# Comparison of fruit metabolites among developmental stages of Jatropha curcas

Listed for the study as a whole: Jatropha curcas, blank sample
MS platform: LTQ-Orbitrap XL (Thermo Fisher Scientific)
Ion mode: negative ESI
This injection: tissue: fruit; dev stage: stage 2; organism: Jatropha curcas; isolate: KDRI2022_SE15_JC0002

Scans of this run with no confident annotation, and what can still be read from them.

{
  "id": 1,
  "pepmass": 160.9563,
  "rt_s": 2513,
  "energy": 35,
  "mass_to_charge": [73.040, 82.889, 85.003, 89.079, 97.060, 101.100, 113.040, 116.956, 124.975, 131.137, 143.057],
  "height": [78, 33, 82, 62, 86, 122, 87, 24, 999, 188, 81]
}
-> Composition C6H3Cl2O-; not identified further. A better scan would help confirm this. Some main peaks are unassigned, so the spectrum may be mixed.

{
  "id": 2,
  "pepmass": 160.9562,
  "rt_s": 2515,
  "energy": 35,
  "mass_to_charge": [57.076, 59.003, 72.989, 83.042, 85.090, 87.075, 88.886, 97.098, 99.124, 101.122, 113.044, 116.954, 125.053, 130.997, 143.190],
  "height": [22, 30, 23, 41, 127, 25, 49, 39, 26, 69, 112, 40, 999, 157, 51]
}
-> Composition C6H3Cl2O-; not identified further. A better scan would help confirm this. Some main peaks are unassigned, so the spectrum may be mixed.

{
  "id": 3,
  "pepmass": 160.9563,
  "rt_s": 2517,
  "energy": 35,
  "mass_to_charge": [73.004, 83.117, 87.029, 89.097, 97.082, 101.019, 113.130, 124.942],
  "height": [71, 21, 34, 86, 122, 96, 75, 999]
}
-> Composition C6H3Cl2O-; not identified further. A better scan would help confirm this. Some main peaks are unassigned, so the spectrum may be mixed.

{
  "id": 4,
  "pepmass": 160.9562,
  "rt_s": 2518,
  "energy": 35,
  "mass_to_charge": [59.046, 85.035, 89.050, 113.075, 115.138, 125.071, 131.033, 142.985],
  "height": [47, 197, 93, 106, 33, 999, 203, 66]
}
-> Composition C6H3Cl2O-; not identified further. A better scan would help confirm this. Some main peaks are unassigned, so the spectrum may be mixed.

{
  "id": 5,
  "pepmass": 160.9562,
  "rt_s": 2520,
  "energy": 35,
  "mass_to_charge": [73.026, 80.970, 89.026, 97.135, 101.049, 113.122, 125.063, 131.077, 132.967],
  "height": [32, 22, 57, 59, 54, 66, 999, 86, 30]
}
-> Composition C6H3Cl2O-; not identified further. A better scan would help confirm this. Some main peaks are unassigned, so the spectrum may be mixed.

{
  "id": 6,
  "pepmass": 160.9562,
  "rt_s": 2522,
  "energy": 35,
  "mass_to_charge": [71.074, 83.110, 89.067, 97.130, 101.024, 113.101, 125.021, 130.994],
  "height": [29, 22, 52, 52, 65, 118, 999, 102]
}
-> Composition C6H3Cl2O-; not identified further. A better scan would help confirm this. Some main peaks are unassigned, so the spectrum may be mixed.

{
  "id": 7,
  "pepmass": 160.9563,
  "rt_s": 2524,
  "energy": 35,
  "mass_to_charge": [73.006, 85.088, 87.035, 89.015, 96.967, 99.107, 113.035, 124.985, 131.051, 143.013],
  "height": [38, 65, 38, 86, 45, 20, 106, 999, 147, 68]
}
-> Composition C6H3Cl2O-; not identified further. A better scan would help confirm this. Some main peaks are unassigned, so the spectrum may be mixed.

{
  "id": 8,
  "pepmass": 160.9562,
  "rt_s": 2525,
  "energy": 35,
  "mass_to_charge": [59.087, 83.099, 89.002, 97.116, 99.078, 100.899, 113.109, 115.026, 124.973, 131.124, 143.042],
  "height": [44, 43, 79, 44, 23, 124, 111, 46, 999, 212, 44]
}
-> Composition C6H3Cl2O-; not identified further. A better scan would help confirm this. Some main peaks are unassigned, so the spectrum may be mixed.

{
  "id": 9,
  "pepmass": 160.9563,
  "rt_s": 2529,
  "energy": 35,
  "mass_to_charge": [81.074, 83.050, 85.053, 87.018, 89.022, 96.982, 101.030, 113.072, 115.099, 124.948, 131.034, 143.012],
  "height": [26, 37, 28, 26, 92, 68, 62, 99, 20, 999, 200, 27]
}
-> Composition C6H3Cl2O-; not identified further. A better scan would help confirm this. Some main peaks are unassigned, so the spectrum may be mixed.

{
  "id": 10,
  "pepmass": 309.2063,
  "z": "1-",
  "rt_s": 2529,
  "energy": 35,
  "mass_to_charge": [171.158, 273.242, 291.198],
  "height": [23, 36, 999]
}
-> Best ion formula, uncertain: C18H29O4-.
Peak formulas, by exact mass: 291.198: C18H27O3- (loss of H2O)

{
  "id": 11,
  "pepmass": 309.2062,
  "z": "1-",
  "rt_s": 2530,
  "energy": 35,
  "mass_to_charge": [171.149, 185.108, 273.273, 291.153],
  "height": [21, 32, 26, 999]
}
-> Best ion formula, uncertain: C18H29O4-. A better scan would help confirm this. Some main peaks are unassigned, so the spectrum may be mixed.

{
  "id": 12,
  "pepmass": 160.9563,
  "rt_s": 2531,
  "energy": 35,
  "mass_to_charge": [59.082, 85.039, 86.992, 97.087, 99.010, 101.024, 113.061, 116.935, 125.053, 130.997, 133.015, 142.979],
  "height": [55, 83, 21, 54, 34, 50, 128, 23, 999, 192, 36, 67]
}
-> Composition C6H3Cl2O-; not identified further. A better scan would help confirm this. Some main peaks are unassigned, so the spectrum may be mixed.

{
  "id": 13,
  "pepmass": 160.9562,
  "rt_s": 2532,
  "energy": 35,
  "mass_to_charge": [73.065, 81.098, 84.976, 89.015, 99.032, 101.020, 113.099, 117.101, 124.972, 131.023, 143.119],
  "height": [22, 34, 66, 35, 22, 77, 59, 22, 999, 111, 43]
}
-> Best ion formula, uncertain: C6H3Cl2O-. Possibly formed in the source. Some main peaks are unassigned, so the spectrum may be mixed.

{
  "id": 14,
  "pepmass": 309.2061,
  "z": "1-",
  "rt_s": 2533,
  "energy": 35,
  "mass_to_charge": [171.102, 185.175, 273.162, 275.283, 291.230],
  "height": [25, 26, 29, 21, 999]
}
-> Best ion formula, uncertain: C18H29O4-. A better scan would help confirm this. Some main peaks are unassigned, so the spectrum may be mixed.

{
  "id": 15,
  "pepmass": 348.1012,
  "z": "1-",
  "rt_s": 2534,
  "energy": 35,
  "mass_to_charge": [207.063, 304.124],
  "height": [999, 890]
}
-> Best ion formula, uncertain: C16H18N3O4S-. A better scan would help confirm this. Some main peaks are unassigned, so the spectrum may be mixed.
